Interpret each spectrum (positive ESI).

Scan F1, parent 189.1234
strong (>30%): 86.0974 [C5H12N+] 132.1013 [C6H14NO2+] 143.1179 [C7H15N2O+] 189.1242 [precursor]
medium (5-30%): 115.0535 118.0672 130.0877 141.1006 142.0640 143.0729 144.0760 146.0627 170.0602 171.0975 174.0952
weak (<5%): 95.0531 111.0200 181.9489
ID: Ion C8H17N2O3+, likely [M+H]+ of C8H16N2O3; structure open. A better scan would help confirm this. RT = 0.8 min.
Possible structures for C8H16N2O3 [M+H]+ (probability): Gly-Leu, CC(C)CC(NC(=O)CN)C(=O)O: 24% | Gly-Ile, CCC(C)C(NC(=O)CN)C(=O)O: 15% | 3-methyl-2-(methylcarbamoylamino)pentanoic acid, CCC(C)C(NC(=O)NC)C(=O)O: 5% | none of these: 56%

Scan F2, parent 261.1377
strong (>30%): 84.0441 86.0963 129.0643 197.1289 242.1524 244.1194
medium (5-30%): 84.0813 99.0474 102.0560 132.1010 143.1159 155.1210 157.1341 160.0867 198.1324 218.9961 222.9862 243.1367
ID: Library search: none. Formula: undetermined. Fragments with one fitting formula: 157.1341 C8H17N2O+, 86.0963 C5H12N+, 84.0813 C5H10N+, 84.0441 C4H6NO+. Commonly read as 86.0963 (leucine or isoleucine immonium), 84.0813 (lysine or pipecolate immonium), 84.0441 (glutamate or glutamine fragment), though other structures fit. RT = 0.8 min

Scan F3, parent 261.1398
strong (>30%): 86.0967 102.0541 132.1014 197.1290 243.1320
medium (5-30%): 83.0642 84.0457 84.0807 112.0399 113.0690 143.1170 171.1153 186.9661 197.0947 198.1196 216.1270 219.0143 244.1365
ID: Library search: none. Formula: undetermined. Fragments with one fitting formula: 112.0399 C5H6NO2+, 86.0967 C5H12N+, 84.0807 C5H10N+. Commonly read as 86.0967 (leucine or isoleucine immonium), though other structures fit. RT = 0.8 min

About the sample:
Species: Homo sapiens
Instrument: maXis
Extract: 90% ethanol
Material: feces (swab extract)
Project: AMG 500 09202016
